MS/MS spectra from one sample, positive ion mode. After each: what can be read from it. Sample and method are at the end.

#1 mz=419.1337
++++ over 50%: 81.0706 [C6H9+], 83.0498 [C5H7O+], 97.0654 [C6H9O+], 105.0704 [C8H9+], 109.0652 [C7H9O+], 111.0444 [C6H7O2+], 119.0862 [C9H11+], 121.0649 [C8H9O+], 135.0805 [C9H11O+], 137.0600 [C8H9O2+], 141.0548 [C7H9O3+], 161.0962 [C11H13O+], 223.1122 [C16H15O+], 239.1063, 253.1237 [C17H17O2+], 267.1013 [C17H15O3+], 281.1170 [C18H17O3+], 295.1341 [C19H19O3+], 341.1388 [C20H21O5+], 359.1519, 387.1530, 401.1681
Best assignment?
Ion formula probably C21H23O9+. tR 324 s.

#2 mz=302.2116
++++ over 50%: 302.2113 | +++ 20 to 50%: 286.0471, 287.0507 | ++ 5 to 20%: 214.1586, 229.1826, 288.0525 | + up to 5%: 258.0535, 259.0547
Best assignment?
The ion is C19H28NO2+. This scan alone may not settle the call. tR 325 s.

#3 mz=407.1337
++++ over 50%: 81.0706 [C6H9+], 83.0498 [C5H7O+], 119.0858 [C9H11+], 151.0751 [C9H11O2+], 171.1172 [C13H15+], 173.0963 [C12H13O+], 185.0966 [C13H13O+], 213.1276 [C15H17O+], 227.1064 [C15H15O2+], 241.1227 [C16H17O2+], 269.1170 [C17H17O3+], 329.1042 [C18H17O6+], 329.1392 [C19H21O5+], 330.1341, 343.1550, 361.1299 [C19H21O7+], 361.1683, 375.1133, 375.1516, 389.1255 [C20H21O8+], 389.1684, 407.1302 [precursor]
Identity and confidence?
Ion C20H23O9+, likely [M+H]+ of C20H22O9; structure open. tR 324 s.

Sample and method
Listed for the study as a whole: Synechococcus, environmental samples
MS platform: Q Exactive
Method: Pos mode, MS2
Title: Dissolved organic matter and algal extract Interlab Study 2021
